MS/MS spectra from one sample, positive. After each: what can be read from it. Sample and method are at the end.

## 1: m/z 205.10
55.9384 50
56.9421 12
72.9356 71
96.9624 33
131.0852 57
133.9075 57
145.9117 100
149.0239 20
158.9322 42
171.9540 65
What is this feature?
Reads as inorganic or metal-containing ion. A better scan would help confirm this. Elutes at 0.4 min.

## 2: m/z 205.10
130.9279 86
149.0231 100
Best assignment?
Reads as inorganic or metal-containing ion. A better scan would help confirm this. Elutes at 0.5 min.

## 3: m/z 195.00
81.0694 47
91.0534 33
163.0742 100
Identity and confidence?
Reads as inorganic or metal-containing ion. A better scan would help confirm this. Elutes at 0.6 min.

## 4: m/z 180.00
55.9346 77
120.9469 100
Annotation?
Reads as inorganic or metal-containing ion. A better scan would help confirm this. Elutes at 0.5 min.

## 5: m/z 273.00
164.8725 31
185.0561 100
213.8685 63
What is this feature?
Reads as inorganic or metal-containing ion. A better scan would help confirm this. Elutes at 0.4 min.

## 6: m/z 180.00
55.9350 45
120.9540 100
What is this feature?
Reads as inorganic or metal-containing ion. A better scan would help confirm this. Elutes at 0.6 min.

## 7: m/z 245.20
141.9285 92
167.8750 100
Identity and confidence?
Reads as inorganic or metal-containing ion. A better scan would help confirm this. Elutes at 0.6 min.

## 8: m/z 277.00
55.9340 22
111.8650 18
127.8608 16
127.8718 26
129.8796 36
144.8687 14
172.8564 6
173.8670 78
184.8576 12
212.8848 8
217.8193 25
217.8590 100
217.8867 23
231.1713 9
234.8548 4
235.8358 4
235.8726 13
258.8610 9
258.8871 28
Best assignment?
Reads as inorganic or metal-containing ion. Elutes at 0.5 min.

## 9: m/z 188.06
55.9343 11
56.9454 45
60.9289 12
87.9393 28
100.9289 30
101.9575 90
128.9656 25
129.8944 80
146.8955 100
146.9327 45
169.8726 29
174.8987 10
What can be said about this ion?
Reads as inorganic or metal-containing ion. A better scan would help confirm this. Elutes at 0.5 min.

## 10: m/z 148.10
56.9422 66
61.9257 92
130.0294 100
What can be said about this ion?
Reads as inorganic or metal-containing ion. A better scan would help confirm this. The spectrum may be mixed. Elutes at 0.5 min.

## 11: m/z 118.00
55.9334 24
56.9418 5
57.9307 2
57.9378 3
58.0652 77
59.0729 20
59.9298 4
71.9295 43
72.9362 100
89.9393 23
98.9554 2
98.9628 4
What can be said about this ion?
Reads as inorganic or metal-containing ion. Elutes at 0.5 min.

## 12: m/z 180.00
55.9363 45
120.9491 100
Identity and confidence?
Reads as inorganic or metal-containing ion. A better scan would help confirm this. Elutes at 0.4 min.

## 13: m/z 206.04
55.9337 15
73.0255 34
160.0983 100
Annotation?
Reads as inorganic or metal-containing ion. A better scan would help confirm this. Elutes at 0.5 min.

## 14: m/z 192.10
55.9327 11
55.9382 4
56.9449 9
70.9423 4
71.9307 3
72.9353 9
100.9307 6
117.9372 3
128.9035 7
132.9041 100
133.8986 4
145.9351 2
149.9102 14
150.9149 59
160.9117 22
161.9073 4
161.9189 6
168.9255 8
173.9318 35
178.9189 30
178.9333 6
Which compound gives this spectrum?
Reads as inorganic or metal-containing ion. Elutes at 0.5 min.

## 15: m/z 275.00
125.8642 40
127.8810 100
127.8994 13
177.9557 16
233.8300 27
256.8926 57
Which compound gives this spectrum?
Reads as inorganic or metal-containing ion. A better scan would help confirm this. Elutes at 0.6 min.

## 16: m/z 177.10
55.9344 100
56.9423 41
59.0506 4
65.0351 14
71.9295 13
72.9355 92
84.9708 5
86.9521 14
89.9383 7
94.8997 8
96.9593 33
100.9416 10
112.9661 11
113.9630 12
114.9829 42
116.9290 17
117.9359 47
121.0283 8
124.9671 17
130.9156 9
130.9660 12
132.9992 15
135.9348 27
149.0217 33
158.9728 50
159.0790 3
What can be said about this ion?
Reads as inorganic or metal-containing ion. Elutes at 0.3 min.

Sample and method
Source: Mus musculus
Acquired on: ABI Sciex 5600 TripleTOF
Preparation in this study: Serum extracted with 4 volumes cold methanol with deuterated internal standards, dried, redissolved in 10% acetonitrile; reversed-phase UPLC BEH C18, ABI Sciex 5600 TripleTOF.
Genotype: wild type
Material: serum
Treatment: none (chow diet)
Title: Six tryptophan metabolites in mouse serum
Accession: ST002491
